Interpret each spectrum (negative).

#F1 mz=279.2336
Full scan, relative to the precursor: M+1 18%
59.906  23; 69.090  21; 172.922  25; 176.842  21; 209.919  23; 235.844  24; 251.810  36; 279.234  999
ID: Best ion formula, uncertain: C18H31O2-. RT = 3.4 min Energy setting: 40.

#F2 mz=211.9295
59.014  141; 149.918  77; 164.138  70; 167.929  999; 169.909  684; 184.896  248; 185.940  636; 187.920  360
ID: Reads as inorganic or metal-containing ion. The spectrum may be mixed. RT = 3.6 min Energy setting: 40.

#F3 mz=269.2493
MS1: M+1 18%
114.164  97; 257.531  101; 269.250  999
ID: Best ion formula, uncertain: C17H33O2-. A better scan would help confirm this. RT = 3.7 min Energy setting: 40.

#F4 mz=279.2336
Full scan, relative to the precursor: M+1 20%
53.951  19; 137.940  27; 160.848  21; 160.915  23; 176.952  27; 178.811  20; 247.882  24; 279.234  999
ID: Best ion formula, uncertain: C18H31O2-. RT = 3.8 min Energy setting: 40.

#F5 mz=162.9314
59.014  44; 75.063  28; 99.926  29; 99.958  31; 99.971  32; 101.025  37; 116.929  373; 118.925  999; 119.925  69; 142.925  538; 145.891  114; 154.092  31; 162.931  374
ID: Reads as inorganic or metal-containing ion. The spectrum may be mixed. RT = 3.8 min Energy setting: 40.

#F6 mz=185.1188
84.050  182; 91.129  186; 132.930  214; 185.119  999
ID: Composition C10H17O3-; not identified further. The spectrum may be mixed. RT = 3.9 min Energy setting: 40.

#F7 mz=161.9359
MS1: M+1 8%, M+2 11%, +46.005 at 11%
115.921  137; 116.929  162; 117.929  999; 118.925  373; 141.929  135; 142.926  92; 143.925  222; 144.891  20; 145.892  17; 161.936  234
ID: Reads as inorganic or metal-containing ion. RT = 4.0 min Energy setting: 40.

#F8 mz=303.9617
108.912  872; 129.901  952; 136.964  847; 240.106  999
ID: Reads as inorganic or metal-containing ion. RT = 4.1 min Energy setting: 40.

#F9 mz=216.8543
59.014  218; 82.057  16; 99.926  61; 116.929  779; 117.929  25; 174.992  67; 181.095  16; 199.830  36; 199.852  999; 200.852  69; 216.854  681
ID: Reads as inorganic or metal-containing ion. RT = 4.2 min Energy setting: 40.

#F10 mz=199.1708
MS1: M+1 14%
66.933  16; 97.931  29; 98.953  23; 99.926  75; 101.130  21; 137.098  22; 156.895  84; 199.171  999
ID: Best ion formula, uncertain: C12H23O2-. RT = 4.2 min Energy setting: 40.

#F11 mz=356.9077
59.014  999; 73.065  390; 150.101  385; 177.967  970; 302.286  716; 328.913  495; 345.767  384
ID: Reads as inorganic or metal-containing ion. A better scan would help confirm this. RT = 4.4 min Energy setting: 40.

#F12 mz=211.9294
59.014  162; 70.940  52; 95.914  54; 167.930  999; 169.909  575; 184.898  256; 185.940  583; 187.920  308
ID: Reads as inorganic or metal-containing ion. The spectrum may be mixed. RT = 4.5 min Energy setting: 40.

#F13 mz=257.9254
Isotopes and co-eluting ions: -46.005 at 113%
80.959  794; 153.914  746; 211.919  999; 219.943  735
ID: Reads as inorganic or metal-containing ion. RT = 4.5 min Energy setting: 40.

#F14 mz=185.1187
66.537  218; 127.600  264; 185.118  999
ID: Best ion formula, uncertain: C10H17O3-. A better scan would help confirm this. The spectrum may be mixed. RT = 4.6 min Energy setting: 40.

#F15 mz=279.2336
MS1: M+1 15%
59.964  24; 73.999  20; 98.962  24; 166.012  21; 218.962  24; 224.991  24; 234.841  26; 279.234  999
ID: Best ion formula, uncertain: C18H31O2-. RT = 4.7 min Energy setting: 40.

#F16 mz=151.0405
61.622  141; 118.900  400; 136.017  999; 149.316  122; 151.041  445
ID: Likely formula C8H8O3 ([M-H]-, ion C8H7O3-). RT = 4.8 min Energy setting: 40.
Peaks:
136.017 C7H4O3-•
151.041 C8H7O3- (precursor)
Structure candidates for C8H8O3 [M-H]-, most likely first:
Methyl salicylate, COC(=O)c1ccccc1O 8%
Vanillin, COc1cc(C=O)ccc1O 7%
2-hydroxy-4-methoxybenzaldehyde, COc1ccc(C=O)c(O)c1 6%
other 79%

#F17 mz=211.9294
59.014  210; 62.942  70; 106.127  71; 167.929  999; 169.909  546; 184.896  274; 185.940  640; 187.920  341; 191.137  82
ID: Reads as inorganic or metal-containing ion. The spectrum may be mixed. RT = 4.9 min Energy setting: 40.

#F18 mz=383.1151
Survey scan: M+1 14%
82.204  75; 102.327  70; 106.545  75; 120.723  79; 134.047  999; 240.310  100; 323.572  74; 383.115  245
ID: Tentatively S-adenosylhomocysteine, Nc1ncnc2c1ncn2C1OC(CSCCC(N)C(=O)O)C(O)C1O or a related isomer (C14H20N6O5S, [M-H]-). A better scan would help confirm this. RT = 5.0 min Energy setting: 40.
Peaks:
134.047 C5H4N5-
383.115 C14H19N6O5S- (precursor)
Structure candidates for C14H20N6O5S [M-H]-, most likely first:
S-adenosylhomocysteine, Nc1ncnc2c1ncn2C1OC(CSCCC(N)C(=O)O)C(O)C1O 35%
other 65%

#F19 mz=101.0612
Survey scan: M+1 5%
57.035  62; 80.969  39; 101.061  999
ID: Likely formula C5H10O2 ([M-H]-, ion C5H9O2-). RT = 5.2 min Energy setting: 40.
Peaks:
57.035 C3H5O- (loss of C2H4O)
101.061 C5H9O2- (precursor)
Structure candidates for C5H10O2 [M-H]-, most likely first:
isovalerate, CC(C)CC(=O)O 7%
2-methylbutanoate, CCC(C)C(=O)O 5%
Pivalic acid, CC(C)(C)C(=O)O 4%
other 84%

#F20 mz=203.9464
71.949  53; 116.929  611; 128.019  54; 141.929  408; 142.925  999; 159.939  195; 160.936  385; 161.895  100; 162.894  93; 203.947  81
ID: Reads as inorganic or metal-containing ion. RT = 5.3 min Energy setting: 40.

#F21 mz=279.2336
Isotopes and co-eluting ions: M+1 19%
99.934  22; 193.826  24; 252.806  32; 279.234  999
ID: Best ion formula, uncertain: C18H31O2-. RT = 5.3 min Energy setting: 40.

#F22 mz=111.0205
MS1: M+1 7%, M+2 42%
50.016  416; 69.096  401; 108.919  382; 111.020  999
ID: Best ion formula, uncertain: C4H3N2O2-. RT = 5.3 min Energy setting: 40.

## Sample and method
Instrument: Thermo Q Exactive HF hybrid Orbitrap
Run type: pooled QC
This injection: material: Brain cortex; chromatography: Reversed phase; Thermo Hypersil GOLD aQ (100 x 2.1mm,1.9um)
Dataset: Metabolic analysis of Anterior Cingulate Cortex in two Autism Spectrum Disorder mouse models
